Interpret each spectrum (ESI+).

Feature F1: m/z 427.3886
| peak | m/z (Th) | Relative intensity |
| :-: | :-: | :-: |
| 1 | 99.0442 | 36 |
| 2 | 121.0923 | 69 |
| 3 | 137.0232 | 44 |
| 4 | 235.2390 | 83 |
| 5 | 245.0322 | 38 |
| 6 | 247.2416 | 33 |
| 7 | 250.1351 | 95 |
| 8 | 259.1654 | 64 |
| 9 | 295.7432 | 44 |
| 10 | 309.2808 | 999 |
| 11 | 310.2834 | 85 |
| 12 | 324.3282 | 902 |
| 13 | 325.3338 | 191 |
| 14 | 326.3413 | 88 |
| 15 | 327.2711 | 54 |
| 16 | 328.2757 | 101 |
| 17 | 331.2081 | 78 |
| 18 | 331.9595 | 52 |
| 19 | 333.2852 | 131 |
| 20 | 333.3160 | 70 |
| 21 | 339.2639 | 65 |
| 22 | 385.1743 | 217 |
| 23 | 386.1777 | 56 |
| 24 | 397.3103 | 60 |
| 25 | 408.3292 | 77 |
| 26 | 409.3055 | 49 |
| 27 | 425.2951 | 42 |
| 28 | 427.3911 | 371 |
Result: Ion formula probably C25H51N2O3+. (p = 0.61). Retention 6.4 min.
Peaks: m/z 427.3911 precursor | m/z 333.3160 C23H41O+ (C2H10N2O2 lost) | m/z 326.3413 C21H44NO+ | m/z 324.3282 C21H42NO+ | m/z 309.2808 C20H37O2+
Chance of each structure for C25H50N2O3 [M+H]+: carboxymethyl-dimethyl-[3-(octadecanoylamino)propyl]azanium, CCCCCCCCCCCCCCCCCC(=O)NCCC[N+](C)(C)CC(=O)[O-] (0.38) | CC(C)CCCCCCCCCCCCCCC(=O)NCCC[N+](C)(C)CC(=O)[O-] (0.04) | something else (0.58)

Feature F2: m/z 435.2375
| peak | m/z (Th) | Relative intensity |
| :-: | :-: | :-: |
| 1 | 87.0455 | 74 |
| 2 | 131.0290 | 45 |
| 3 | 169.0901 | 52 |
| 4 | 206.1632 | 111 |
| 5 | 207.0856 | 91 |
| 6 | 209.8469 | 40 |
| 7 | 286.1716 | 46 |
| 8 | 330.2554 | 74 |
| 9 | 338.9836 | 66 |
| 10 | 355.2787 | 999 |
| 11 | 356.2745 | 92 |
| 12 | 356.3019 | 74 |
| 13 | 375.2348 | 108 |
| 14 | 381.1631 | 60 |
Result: [M+Na]+ of C19H40O7S; a weak lead is 2-[2-(2-tridecoxyethoxy)ethoxy]ethyl hydrogen sulfate, CCCCCCCCCCCCCOCCOCCOCCOS(=O)(=O)O or something close to it. (p = 0.67). Retention 6.3 min.
Peaks: m/z 375.2348 C17H36NaO7+ (C2H4S lost) | m/z 355.2787 C19H40NaO4+ (SO3 lost) | m/z 207.0856 C8H15O6+
Chance of each structure for C19H40O7S [M+Na]+: 2-[2-(2-tridecoxyethoxy)ethoxy]ethyl hydrogen sulfate, CCCCCCCCCCCCCOCCOCCOCCOS(=O)(=O)O (0.67) | something else (0.33)

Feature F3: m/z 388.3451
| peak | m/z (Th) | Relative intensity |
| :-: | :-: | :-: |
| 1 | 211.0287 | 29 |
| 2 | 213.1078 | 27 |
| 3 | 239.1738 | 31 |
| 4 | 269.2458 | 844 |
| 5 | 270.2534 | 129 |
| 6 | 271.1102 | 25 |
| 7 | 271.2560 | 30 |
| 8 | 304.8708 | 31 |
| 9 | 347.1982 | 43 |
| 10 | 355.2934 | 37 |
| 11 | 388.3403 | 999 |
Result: Likely formula C22H46NO4 ([M]+, ion C22H46NO4+). (p = 0.74). Retention 5.8 min.
Peaks: m/z 388.3403 precursor | m/z 269.2458 C17H33O2+
Chance of each structure for C22H46NO4 [M]+: CCCCCCCCCCCCCCC(=O)OCC[N+](C)(CCO)CCO (in silico) (0.14) | CCCCCCCCCCCCCC(=O)OCCC[N+](C)(C)CC(O)CO (in silico) (0.03) | CCCCCCCCCCCCCC(=O)OCCC[N+](C)(CCO)CCO (in silico) (0.03) | something else (0.80)

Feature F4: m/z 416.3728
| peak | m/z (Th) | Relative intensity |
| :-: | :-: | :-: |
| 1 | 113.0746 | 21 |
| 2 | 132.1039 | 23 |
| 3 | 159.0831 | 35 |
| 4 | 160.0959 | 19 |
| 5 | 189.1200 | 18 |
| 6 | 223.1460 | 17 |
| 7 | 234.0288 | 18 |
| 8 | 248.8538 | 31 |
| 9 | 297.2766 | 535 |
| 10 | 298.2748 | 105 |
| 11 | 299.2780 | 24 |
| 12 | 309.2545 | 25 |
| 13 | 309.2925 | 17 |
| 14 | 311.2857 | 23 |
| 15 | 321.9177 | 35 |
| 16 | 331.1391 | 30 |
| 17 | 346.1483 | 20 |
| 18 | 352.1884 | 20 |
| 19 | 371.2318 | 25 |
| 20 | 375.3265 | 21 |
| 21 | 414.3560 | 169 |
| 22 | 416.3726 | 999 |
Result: Ion formula probably C24H50NO4+. (p = 0.86). Retention 6.2 min.
Peaks: m/z 416.3726 precursor | m/z 298.2748 C18H36NO2+ | m/z 297.2766 C19H37O2+
Chance of each structure: Dilauroyl peroxide, CCCCCCCCCCCC(=O)OOC(=O)CCCCCCCCCCC as [M+NH4]+ (0.07) | CCCCCCCCCCCCCCCCCC(=O)OCCN(CCO)CCO as [M+H]+ (0.04) | something else (0.89)

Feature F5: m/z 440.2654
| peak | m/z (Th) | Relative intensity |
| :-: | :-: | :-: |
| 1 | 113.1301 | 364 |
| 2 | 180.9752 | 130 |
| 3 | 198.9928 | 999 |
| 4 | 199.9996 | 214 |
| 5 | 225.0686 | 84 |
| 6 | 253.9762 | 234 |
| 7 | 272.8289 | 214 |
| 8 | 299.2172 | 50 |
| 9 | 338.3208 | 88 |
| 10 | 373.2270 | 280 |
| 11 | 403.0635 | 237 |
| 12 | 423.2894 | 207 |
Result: Ion formula probably C20H42NO7S+. Another ion of the same compound would help confirm this. Retention 6.1 min.

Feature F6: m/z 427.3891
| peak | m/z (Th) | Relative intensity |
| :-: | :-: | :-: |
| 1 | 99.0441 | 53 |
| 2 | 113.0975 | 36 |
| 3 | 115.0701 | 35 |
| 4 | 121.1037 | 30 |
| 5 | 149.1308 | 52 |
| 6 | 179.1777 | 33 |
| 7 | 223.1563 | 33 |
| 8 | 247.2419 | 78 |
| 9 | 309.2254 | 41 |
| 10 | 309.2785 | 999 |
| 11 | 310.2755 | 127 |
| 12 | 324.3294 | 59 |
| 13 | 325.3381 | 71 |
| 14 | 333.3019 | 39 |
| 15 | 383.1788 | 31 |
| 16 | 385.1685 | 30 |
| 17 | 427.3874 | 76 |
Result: Likely formula C25H50N2O3 ([M+H]+, ion C25H51N2O3+). This scan alone may not settle the call. (p = 0.72). Retention 6.3 min.
Peaks: m/z 427.3874 precursor | m/z 310.2755 C19H36NO2+ | m/z 309.2785 C20H37O2+ | m/z 99.0441 C5H7O2+
Chance of each structure for C25H50N2O3 [M+H]+: carboxymethyl-dimethyl-[3-(octadecanoylamino)propyl]azanium, CCCCCCCCCCCCCCCCCC(=O)NCCC[N+](C)(C)CC(=O)[O-] (0.35) | CC(C)CCCCCCCCCCCCCCC(=O)NCCC[N+](C)(C)CC(=O)[O-] (0.06) | something else (0.59)

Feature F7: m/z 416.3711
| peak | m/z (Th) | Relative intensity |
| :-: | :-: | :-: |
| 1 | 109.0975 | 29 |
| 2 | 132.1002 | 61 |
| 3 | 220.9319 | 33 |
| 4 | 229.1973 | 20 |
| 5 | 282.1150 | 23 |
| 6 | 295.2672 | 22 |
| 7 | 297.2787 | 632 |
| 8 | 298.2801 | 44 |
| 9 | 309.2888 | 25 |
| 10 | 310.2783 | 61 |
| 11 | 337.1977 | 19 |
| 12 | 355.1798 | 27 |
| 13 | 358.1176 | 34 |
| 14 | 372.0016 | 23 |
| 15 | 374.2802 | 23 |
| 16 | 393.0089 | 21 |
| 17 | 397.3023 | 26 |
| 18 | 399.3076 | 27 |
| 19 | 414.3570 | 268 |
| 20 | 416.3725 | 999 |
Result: Ion formula probably C24H50NO4+. This scan alone may not settle the call. (p = 0.76). Retention 6.2 min.
Peaks: m/z 416.3725 precursor | m/z 297.2787 C19H37O2+

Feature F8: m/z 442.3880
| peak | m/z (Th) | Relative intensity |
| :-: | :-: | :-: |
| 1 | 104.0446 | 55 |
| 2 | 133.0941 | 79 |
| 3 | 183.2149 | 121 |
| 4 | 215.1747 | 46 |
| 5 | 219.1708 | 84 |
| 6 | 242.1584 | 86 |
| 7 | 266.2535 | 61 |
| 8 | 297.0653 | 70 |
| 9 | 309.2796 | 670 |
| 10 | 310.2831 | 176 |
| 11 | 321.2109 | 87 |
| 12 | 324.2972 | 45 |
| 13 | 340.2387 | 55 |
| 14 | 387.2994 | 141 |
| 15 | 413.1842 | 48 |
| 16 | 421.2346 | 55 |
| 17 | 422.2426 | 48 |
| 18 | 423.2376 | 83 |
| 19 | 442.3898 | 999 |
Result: Ion formula probably C26H52NO4+. Retention 6.4 min.

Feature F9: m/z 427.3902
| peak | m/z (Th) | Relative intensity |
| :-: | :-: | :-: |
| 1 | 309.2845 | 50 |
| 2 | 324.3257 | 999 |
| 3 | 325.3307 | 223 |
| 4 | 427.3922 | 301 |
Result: Ion formula probably C25H51N2O3+. This scan alone may not settle the call. (p = 0.89). Retention 6.4 min.
Peaks: m/z 427.3922 precursor | m/z 324.3257 C21H42NO+
Chance of each structure for C25H50N2O3 [M+H]+: carboxymethyl-dimethyl-[3-(octadecanoylamino)propyl]azanium, CCCCCCCCCCCCCCCCCC(=O)NCCC[N+](C)(C)CC(=O)[O-] (0.35) | CC(C)CCCCCCCCCCCCCCC(=O)NCCC[N+](C)(C)CC(=O)[O-] (0.06) | something else (0.59)

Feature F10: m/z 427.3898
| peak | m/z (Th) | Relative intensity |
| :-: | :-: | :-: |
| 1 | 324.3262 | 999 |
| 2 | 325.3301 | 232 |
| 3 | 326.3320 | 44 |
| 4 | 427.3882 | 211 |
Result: [M+H]+ of C25H50N2O3; a weak lead is carboxymethyl-dimethyl-[3-(octadecanoylamino)propyl]azanium, CCCCCCCCCCCCCCCCCC(=O)NCCC[N+](C)(C)CC(=O)[O-] or something close to it. (p = 0.69). Retention 6.4 min.
Peaks: m/z 427.3882 precursor | m/z 324.3262 C21H42NO+
Chance of each structure for C25H50N2O3 [M+H]+: carboxymethyl-dimethyl-[3-(octadecanoylamino)propyl]azanium, CCCCCCCCCCCCCCCCCC(=O)NCCC[N+](C)(C)CC(=O)[O-] (0.69) | CC(C)CCCCCCCCCCCCCCC(=O)NCCC[N+](C)(C)CC(=O)[O-] (0.06) | something else (0.25)

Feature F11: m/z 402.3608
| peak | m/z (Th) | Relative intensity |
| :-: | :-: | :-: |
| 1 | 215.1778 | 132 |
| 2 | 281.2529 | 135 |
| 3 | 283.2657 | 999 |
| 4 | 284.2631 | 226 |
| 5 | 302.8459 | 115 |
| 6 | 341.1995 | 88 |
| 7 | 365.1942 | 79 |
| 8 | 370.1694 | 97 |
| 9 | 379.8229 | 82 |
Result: Ion formula probably C23H48NO4+. This scan alone may not settle the call. Retention 6.0 min.

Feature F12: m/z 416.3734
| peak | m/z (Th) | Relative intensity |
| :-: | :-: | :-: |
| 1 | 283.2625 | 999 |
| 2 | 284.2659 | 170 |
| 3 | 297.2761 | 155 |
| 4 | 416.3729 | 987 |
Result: Ion formula probably C24H50NO4+. This scan alone may not settle the call. (p = 0.80). Retention 6.3 min.
Peaks: m/z 416.3729 precursor | m/z 283.2625 C18H35O2+

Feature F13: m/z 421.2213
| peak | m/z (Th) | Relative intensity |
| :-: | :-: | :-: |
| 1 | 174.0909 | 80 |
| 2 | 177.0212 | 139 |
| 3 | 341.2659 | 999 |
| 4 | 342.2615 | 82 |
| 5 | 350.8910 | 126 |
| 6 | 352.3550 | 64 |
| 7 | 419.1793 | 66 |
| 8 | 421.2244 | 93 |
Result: Likely formula C18H38O7S ([M+Na]+, ion C18H38NaO7S+). Class: Organic sulfuric acids and derivatives. This scan alone may not settle the call. (p = 0.91). Retention 6.0 min.
Peaks: m/z 421.2244 precursor | m/z 341.2659 C18H38NaO4+ (SO3 lost) | m/z 177.0212 C6H9O4S+
Chance of each structure for C18H38O7S [M+Na]+: 2-[2-(2-dodecoxyethoxy)ethoxy]ethyl hydrogen sulfate, CCCCCCCCCCCCOCCOCCOCCOS(=O)(=O)O (0.41) | something else (0.59)

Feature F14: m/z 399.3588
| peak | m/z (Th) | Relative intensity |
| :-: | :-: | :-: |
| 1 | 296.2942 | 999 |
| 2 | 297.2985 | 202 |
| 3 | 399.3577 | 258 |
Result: Likely pendecamaine, CCCCCCCCCCCCCCCC(=O)NCCC[N+](C)(C)CC(=O)[O-] or a close isomer (C23H46N2O3, [M+H]+). Class: Carboxylic acids and derivatives. (p = 0.81). Retention 5.9 min.
Peaks: m/z 399.3577 precursor | m/z 296.2942 C19H38NO+
Chance of each structure for C23H46N2O3 [M+H]+: pendecamaine, CCCCCCCCCCCCCCCC(=O)NCCC[N+](C)(C)CC(=O)[O-] (0.81) | something else (0.19)

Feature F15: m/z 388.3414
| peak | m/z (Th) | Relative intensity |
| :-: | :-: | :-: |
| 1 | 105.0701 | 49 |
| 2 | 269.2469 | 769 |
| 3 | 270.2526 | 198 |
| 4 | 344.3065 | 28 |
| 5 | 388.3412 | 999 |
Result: Ion formula probably C22H46NO4+. (p = 0.60). Retention 5.8 min.
Peaks: m/z 388.3412 precursor | m/z 269.2469 C17H33O2+ | m/z 105.0701 C8H9+

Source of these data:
Species: Homo sapiens
Instrument: maXis
Preparation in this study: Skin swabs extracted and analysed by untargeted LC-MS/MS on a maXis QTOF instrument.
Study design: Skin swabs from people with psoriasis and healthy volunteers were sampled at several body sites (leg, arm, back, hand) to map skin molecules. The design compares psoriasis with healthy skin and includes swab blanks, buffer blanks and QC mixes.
Material: skin swab
Clinical group: healthy
Dataset: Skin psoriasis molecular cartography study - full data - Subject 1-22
Tags: Skin, Psoriasis
